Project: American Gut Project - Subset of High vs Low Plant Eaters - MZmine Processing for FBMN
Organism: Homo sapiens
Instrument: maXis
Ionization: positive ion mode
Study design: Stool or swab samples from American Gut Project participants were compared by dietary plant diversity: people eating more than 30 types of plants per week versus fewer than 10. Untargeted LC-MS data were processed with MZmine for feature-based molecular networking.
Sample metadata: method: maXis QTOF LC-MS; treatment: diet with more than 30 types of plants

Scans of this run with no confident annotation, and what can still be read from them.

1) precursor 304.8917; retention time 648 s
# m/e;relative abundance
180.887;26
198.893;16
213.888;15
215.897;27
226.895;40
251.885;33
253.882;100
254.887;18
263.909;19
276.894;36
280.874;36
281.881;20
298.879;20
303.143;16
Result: Reads as inorganic or metal-containing ion. Estimated probability 0.80.

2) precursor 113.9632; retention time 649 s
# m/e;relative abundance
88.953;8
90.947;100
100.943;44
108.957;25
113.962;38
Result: Likely iron adduct ion: FeC2H4NO+. A better scan would help confirm this. Estimated probability 0.92.

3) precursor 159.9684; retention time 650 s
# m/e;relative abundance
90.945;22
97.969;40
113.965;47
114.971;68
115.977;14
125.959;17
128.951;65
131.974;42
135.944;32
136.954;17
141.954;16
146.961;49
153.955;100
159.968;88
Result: Reads as inorganic or metal-containing ion. Estimated probability 0.80.

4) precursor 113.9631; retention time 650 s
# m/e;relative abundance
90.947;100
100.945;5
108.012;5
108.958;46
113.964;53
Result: Likely iron adduct ion: FeC2H4NO+. A better scan would help confirm this. Estimated probability 0.92.

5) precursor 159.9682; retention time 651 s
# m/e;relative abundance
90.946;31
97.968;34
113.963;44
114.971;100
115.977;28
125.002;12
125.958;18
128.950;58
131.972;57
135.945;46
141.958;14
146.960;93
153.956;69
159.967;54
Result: Reads as inorganic or metal-containing ion. Estimated probability 0.80.

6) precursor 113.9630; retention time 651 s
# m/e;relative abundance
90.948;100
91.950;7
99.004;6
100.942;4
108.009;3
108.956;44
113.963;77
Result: Reads as inorganic or metal-containing ion. Estimated probability 0.80.

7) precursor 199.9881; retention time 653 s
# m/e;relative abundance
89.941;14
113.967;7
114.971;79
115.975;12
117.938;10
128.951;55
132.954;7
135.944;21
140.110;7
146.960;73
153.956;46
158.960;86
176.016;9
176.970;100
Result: Reads as inorganic or metal-containing ion. Estimated probability 0.80.

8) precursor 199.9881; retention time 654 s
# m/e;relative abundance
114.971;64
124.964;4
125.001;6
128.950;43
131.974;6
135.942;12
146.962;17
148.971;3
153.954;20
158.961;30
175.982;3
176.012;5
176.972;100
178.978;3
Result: Reads as inorganic or metal-containing ion. Estimated probability 0.80.

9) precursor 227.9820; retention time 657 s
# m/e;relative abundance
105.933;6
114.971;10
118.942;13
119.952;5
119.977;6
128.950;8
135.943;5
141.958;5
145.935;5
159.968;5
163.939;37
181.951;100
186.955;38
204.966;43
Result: Reads as inorganic or metal-containing ion. Estimated probability 0.80.

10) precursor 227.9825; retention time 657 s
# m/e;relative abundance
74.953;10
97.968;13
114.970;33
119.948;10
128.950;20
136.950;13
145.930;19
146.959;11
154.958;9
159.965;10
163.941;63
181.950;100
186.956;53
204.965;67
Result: Reads as inorganic or metal-containing ion. Estimated probability 0.80.

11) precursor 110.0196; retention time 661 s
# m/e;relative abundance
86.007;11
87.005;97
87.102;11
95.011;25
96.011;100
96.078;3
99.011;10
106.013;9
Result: Likely magnesium adduct ion: MgC2H7O2Na+. A better scan would help confirm this. Estimated probability 0.80.

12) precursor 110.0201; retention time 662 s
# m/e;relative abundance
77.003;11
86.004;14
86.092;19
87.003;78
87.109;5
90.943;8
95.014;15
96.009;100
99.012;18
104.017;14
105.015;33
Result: Likely magnesium adduct ion: MgC2H4N3O+. A better scan would help confirm this. Estimated probability 0.90.

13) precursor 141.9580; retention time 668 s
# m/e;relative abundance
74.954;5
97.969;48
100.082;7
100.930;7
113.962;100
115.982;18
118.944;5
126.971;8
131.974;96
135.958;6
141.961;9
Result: Reads as inorganic or metal-containing ion. Estimated probability 0.80.

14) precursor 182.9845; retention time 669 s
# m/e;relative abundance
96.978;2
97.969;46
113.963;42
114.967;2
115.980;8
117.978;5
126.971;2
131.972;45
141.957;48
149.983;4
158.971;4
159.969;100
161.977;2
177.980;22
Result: Reads as inorganic or metal-containing ion. Estimated probability 0.80.

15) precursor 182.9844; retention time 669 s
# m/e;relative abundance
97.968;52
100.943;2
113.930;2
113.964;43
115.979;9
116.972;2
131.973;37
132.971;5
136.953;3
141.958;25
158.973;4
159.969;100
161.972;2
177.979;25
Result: Reads as inorganic or metal-containing ion. Estimated probability 0.80.

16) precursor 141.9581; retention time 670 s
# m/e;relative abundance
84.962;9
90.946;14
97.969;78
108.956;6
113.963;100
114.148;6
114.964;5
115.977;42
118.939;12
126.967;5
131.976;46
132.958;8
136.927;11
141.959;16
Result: Reads as inorganic or metal-containing ion. Estimated probability 0.80.

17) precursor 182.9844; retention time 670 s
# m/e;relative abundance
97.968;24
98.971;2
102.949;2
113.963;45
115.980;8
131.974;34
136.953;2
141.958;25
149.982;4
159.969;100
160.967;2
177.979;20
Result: Reads as inorganic or metal-containing ion. Estimated probability 0.80.

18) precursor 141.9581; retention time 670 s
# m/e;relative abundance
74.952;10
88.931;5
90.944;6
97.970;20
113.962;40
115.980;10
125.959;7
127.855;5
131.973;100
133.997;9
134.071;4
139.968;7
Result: Reads as inorganic or metal-containing ion. Estimated probability 0.80.

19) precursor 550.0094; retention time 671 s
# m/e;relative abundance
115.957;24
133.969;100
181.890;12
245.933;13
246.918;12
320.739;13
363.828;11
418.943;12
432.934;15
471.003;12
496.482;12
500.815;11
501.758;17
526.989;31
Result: Reads as inorganic or metal-containing ion. Estimated probability 0.65.

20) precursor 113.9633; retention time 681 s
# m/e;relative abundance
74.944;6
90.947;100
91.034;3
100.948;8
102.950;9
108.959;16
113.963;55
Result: Reads as inorganic or metal-containing ion. Estimated probability 0.80.

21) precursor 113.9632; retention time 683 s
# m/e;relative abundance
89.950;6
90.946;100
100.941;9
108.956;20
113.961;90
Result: Likely iron adduct ion: FeC2H4NO+. A better scan would help confirm this. Estimated probability 0.95.

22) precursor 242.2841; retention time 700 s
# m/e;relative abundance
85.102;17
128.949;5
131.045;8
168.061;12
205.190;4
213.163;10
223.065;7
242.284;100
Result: Ion formula C16H36N+; adduct and structure open.

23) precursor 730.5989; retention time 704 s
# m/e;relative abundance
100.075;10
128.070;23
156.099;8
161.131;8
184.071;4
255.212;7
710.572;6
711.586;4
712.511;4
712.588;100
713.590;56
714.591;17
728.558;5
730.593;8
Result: Mass differences fit H2O to 712.588. Small ions: 161.131 C12H17+, 128.070 C6H10NO2+, 100.075 C5H10NO+.

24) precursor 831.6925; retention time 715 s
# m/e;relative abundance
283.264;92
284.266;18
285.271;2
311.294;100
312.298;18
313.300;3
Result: Ion formula probably C48H95O10+. Another ion of the same compound would help confirm this.

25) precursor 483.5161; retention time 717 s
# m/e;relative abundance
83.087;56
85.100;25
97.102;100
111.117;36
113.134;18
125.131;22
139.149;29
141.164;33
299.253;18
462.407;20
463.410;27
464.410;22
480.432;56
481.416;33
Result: Small ions: 97.102 C7H13+, 85.100 C6H13+.

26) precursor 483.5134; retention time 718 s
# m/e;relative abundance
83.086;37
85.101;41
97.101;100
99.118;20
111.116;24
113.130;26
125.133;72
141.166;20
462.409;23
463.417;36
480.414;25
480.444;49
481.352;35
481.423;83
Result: Small ions: 111.116 C8H15+, 97.101 C7H13+, 85.101 C6H13+, 83.086 C6H11+.

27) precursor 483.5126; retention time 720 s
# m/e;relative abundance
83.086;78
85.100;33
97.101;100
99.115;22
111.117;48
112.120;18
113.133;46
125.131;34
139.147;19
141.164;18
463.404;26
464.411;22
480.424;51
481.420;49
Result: Main product ions: 111.117 C8H15+, 97.101 C7H13+, 83.086 C6H11+. Ion formula probably C32H67O2+.

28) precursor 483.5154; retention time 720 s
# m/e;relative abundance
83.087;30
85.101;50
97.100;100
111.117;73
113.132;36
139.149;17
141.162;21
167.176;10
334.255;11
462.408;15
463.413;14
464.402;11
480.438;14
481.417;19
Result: Small ions: 113.132 C8H17+, 111.117 C8H15+, 97.100 C7H13+, 85.101 C6H13+.

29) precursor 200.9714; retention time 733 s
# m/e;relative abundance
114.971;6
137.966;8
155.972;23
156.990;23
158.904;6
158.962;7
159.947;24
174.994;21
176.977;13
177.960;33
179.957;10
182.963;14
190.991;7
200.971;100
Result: Reads as inorganic or metal-containing ion. Estimated probability 0.65.
